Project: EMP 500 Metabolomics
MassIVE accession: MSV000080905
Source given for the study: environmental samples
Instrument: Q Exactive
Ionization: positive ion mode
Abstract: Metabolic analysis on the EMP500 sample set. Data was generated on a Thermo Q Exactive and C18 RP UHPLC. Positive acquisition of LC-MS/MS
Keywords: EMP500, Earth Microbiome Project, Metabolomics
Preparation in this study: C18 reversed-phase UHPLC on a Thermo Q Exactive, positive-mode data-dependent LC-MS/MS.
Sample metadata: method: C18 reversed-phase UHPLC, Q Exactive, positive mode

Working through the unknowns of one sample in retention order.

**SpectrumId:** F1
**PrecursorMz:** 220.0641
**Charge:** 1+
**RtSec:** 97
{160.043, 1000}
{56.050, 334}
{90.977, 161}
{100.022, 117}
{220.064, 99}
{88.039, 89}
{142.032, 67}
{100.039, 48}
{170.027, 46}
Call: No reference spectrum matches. Ranked ion formulas (unconfirmed): C8H14NO4S+ (82% of fragment height). If right, neutral C8H13NO4S, [M+H]+. Under C8H14NO4S+: main product ions: 170.027 C7H8NO2S+, 160.043 C6H10NO2S+, 142.032 C6H8NOS+, 100.039 C4H6NO2+, 100.022 C4H6NS+, 88.039 C3H6NO2+, 56.050 C3H6N+. Precursor loses C2H4O2 to 160.043.

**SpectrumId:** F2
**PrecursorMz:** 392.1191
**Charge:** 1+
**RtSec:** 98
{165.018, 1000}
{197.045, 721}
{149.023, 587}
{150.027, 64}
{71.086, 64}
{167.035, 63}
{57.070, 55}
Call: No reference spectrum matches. Ranked ion formulas (unconfirmed): C12H24N3NaO8P+ (100% of fragment height). Small ions: 71.086 C5H11+, 57.070 C4H9+.

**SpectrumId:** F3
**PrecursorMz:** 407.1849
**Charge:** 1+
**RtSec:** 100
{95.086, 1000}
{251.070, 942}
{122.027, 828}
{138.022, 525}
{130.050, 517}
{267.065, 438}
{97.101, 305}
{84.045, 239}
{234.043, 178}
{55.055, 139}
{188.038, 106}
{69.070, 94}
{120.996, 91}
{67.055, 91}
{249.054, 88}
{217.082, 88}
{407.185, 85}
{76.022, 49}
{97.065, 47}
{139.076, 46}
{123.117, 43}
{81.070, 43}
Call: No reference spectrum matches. Ranked ion formulas (unconfirmed): C17H31N2O7S+ (100% of fragment height). Small ions: 130.050 C5H8NO3+, 97.101 C7H13+, 95.086 C7H11+, 84.045 C4H6NO+, 69.070 C5H9+, 67.055 C5H7+, 55.055 C4H7+.

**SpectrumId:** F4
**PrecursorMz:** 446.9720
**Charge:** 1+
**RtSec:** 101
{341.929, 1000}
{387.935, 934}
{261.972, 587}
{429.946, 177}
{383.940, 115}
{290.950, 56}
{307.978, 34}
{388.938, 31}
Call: Likely inorganic or metal-containing ion. Confidence 0.80.

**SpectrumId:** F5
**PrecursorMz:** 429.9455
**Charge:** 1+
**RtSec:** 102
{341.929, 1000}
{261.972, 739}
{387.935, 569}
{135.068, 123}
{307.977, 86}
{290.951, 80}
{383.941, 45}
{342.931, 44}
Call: Likely inorganic or metal-containing ion. Confidence 0.80.

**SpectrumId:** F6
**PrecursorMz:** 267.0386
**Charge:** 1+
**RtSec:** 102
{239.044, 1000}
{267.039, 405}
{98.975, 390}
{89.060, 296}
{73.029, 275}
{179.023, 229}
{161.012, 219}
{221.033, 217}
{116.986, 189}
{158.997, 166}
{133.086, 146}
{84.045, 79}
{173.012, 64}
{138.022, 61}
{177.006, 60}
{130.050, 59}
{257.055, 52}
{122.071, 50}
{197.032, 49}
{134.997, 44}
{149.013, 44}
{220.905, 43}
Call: Likely metal adduct ion. Confidence 0.75.

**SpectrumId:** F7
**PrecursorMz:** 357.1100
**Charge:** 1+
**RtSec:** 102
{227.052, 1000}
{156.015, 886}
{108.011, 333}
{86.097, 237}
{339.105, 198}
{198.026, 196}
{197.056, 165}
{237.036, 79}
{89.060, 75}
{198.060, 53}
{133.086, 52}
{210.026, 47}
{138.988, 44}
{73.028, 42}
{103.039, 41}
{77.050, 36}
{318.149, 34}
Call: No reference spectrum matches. No confident formula. Small ions: 89.060 C4H9O2+, 86.097 C5H12N+.

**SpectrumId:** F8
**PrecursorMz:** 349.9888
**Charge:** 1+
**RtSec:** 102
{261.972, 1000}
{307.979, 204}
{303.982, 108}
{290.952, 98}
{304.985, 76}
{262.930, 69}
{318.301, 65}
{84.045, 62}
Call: Likely inorganic or metal-containing ion. Confidence 0.65.

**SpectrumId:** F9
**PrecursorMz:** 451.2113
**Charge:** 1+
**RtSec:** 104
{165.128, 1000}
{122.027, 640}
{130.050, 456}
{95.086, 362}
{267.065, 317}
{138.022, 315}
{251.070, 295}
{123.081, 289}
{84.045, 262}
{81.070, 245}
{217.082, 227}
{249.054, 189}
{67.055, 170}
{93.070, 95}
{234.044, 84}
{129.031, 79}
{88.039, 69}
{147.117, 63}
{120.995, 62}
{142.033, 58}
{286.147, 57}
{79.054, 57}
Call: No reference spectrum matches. Ranked ion formulas (unconfirmed): C19H35N2O8S+ (97% of fragment height). Small ions: 147.117 C11H15+, 130.050 C5H8NO3+, 95.086 C7H11+, 93.070 C7H9+, 88.039 C3H6NO2+, 84.045 C4H6NO+, 81.070 C6H9+, 79.054 C6H7+, 67.055 C5H7+.

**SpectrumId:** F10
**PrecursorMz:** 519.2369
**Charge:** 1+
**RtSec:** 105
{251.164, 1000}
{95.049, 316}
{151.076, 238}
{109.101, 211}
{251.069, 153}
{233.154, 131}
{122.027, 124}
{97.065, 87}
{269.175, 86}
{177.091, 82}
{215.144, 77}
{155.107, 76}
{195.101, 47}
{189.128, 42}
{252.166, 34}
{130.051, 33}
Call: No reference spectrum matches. Ranked ion formulas (unconfirmed): C23H39N2O9S+ (100% of fragment height). Small ions: 155.107 C9H15O2+, 109.101 C8H13+.

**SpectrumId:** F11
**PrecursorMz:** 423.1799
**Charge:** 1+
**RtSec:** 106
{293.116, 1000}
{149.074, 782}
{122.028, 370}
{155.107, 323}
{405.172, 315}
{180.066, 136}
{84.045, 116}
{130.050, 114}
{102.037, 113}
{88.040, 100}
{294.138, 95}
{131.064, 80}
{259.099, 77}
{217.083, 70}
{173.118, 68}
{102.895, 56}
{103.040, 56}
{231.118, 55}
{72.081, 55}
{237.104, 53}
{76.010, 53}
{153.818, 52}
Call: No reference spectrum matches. Ranked ion formulas (unconfirmed): C17H31N2O8S+ (90% of fragment height). Small ions: 173.118 C9H17O3+, 155.107 C9H15O2+, 130.050 C5H8NO3+, 103.040 C4H7O3+, 88.040 C3H6NO2+, 84.045 C4H6NO+, 72.081 C4H10N+.

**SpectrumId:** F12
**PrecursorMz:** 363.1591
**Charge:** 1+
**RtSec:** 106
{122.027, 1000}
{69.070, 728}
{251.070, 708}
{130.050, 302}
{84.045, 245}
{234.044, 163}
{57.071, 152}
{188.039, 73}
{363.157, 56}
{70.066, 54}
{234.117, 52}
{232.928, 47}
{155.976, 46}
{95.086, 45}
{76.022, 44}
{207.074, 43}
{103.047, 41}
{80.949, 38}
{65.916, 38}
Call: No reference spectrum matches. Ranked ion formulas (unconfirmed): C15H27N2O6S+ (88% of fragment height). Small ions: 130.050 C5H8NO3+, 84.045 C4H6NO+, 70.066 C4H8N+, 69.070 C5H9+, 57.071 C4H9+.

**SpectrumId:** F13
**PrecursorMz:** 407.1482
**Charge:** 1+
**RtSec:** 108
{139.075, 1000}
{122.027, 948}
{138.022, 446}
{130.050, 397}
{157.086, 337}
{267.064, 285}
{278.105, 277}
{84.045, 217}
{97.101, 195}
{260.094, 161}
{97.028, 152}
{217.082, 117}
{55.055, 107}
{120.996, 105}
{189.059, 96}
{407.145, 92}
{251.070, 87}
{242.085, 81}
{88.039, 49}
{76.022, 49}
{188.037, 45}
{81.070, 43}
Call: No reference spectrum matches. Ranked ion formulas (unconfirmed): C16H27N2O8S+ (100% of fragment height). If right, neutral C16H26N2O8S, [M+H]+. Under C16H27N2O8S+: fragments: 278.105 C11H20NO5S+, 267.064 C8H15N2O6S+, 260.094 C11H18NO4S+, 251.070 C8H15N2O5S+, 242.085 C11H16NO3S+, 217.082 C8H13N2O5+, 189.059 C8H13O3S+, 188.037 C7H10NO3S+, 157.086 C8H13O3+, 139.075 C8H11O2+, 138.022 C3H8NO3S+, 130.050 C5H8NO3+, 122.027 C3H8NO2S+, 120.996 C3H5O3S+, 97.101 C7H13+, 97.028 C5H5O2+, 88.039 C3H6NO2+, 84.045 C4H6NO+, 81.070 C6H9+, 76.022 C2H6NS+, 55.055 C4H7+. Precursor loses C5H7NO3 to 278.105.

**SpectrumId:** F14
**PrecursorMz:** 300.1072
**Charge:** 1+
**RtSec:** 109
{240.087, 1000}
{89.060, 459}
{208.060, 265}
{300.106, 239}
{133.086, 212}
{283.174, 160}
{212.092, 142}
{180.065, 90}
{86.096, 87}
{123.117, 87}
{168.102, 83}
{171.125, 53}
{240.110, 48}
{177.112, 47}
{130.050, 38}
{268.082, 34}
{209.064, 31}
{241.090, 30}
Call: Tentative composition C13H18NO7+. Confidence 0.65.
Peaks:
300.106 C13H18NO7+ precursor
240.087 C11H14NO5+
212.092 C10H14NO4+
208.060 C10H10NO4+
180.065 C9H10NO3+
168.102 C9H14NO2+
133.086 C6H13O3+
123.117 C9H15+
89.060 C4H9O2+
86.096 C5H12N+

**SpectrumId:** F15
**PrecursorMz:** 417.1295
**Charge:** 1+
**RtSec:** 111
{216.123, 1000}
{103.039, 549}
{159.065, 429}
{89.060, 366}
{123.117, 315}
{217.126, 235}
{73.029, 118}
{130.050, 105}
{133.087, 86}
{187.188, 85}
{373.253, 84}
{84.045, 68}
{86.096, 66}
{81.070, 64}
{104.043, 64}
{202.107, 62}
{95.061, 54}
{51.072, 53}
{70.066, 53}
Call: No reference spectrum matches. Ranked ion formulas (unconfirmed): C20H21N2O8+ (79% of fragment height). If right, neutral C20H20N2O8, [M+H]+. Under C20H21N2O8+: fragments: 159.065 C7H11O4+, 133.087 C6H13O3+, 130.050 C5H8NO3+, 123.117 C9H15+, 103.039 C4H7O3+, 95.061 C5H7N2+, 89.060 C4H9O2+, 86.096 C5H12N+, 84.045 C4H6NO+, 81.070 C6H9+, 73.029 C3H5O2+, 70.066 C4H8N+.

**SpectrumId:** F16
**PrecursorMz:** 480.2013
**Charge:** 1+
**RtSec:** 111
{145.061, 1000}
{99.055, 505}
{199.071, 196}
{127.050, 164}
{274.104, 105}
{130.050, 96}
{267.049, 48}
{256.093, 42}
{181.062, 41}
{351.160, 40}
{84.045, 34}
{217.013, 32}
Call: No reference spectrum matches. No confident formula. Small ions: 145.061 C5H9N2O3+, 130.050 C5H8NO3+, 127.050 C5H7N2O2+, 99.055 C4H7N2O+.

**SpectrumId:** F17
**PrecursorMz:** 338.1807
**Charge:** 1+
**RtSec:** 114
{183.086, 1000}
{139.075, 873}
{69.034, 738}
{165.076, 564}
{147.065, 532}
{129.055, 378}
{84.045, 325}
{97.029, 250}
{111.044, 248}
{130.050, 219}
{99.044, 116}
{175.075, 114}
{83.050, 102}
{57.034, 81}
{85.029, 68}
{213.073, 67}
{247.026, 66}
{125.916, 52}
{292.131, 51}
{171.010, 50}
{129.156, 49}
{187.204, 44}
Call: Tentative composition C14H28NO8+. Confidence 0.61.
Peaks:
183.086 C6H15O6+
175.075 C11H11O2+
165.076 C6H13O5+
147.065 C6H11O4+
139.075 C8H11O2+
130.050 C5H8NO3+
129.055 C6H9O3+
111.044 C6H7O2+
99.044 C5H7O2+
97.029 C5H5O2+
85.029 C4H5O2+
84.045 C4H6NO+
83.050 C5H7O+
69.034 C4H5O+
57.034 C3H5O+

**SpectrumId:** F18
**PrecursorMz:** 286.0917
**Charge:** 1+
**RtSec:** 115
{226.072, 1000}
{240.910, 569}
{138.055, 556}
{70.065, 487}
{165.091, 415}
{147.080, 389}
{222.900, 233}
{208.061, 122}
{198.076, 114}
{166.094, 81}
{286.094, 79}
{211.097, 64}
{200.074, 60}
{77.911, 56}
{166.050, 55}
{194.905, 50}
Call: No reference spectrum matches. No confident formula. Precursor loses C2H4O2 to 226.072. Small ions: 70.065 C4H8N+.

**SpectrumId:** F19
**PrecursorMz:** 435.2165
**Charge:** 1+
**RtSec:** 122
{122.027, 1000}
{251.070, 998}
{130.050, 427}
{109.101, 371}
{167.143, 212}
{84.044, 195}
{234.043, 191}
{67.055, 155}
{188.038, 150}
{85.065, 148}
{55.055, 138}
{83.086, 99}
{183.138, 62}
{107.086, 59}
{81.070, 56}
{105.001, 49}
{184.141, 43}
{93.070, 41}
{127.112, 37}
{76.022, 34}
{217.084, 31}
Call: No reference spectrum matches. Ranked ion formulas (unconfirmed): C19H35N2O7S+ (97% of fragment height). Small ions: 130.050 C5H8NO3+, 109.101 C8H13+, 107.086 C8H11+, 85.065 C5H9O+, 84.044 C4H6NO+, 83.086 C6H11+, 81.070 C6H9+, 67.055 C5H7+, 55.055 C4H7+.

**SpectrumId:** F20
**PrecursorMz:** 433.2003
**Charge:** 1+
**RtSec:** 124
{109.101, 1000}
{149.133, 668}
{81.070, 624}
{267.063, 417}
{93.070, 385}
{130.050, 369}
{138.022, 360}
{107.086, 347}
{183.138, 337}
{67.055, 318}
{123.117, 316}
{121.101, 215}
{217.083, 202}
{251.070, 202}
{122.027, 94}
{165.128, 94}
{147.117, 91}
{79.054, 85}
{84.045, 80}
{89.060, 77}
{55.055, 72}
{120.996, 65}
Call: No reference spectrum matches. Ranked ion formulas (unconfirmed): C19H33N2O7S+ (100% of fragment height). Small ions: 149.133 C11H17+, 147.117 C11H15+, 130.050 C5H8NO3+, 123.117 C9H15+, 121.101 C9H13+, 109.101 C8H13+, 107.086 C8H11+, 93.070 C7H9+, 89.060 C4H9O2+, 84.045 C4H6NO+, 81.070 C6H9+, 79.054 C6H7+, 67.055 C5H7+, 55.055 C4H7+.

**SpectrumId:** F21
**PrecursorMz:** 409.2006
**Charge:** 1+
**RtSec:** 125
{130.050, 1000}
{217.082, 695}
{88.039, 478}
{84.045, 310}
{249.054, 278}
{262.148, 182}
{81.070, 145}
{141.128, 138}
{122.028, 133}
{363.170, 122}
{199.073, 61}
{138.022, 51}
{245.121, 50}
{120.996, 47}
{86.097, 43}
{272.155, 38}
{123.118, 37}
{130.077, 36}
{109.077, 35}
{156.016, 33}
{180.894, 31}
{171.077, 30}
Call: Likely formula C17H32N2O7S ([M+H]+, ion C17H33N2O7S+). Likely class: Carboxylic acids and derivatives. Confidence 0.78.
Peaks:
262.148 C12H24NO3S+
249.054 C8H13N2O5S+
245.121 C12H21O3S+
217.082 C8H13N2O5+
199.073 C8H11N2O4+
141.128 C9H17O+
138.022 C3H8NO3S+
130.050 C5H8NO3+
122.028 C3H8NO2S+
120.996 C3H5O3S+
88.039 C3H6NO2+
86.097 C5H12N+
84.045 C4H6NO+
81.070 C6H9+

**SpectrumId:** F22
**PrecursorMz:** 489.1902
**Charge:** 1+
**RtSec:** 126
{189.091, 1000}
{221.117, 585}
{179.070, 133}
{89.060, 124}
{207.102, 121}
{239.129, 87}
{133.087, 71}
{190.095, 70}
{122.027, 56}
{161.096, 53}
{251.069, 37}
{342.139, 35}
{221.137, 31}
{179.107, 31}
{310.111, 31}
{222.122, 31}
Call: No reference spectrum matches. Ranked ion formulas (unconfirmed): C21H33N2O9S+ (95% of fragment height). Small ions: 133.087 C6H13O3+, 89.060 C4H9O2+.
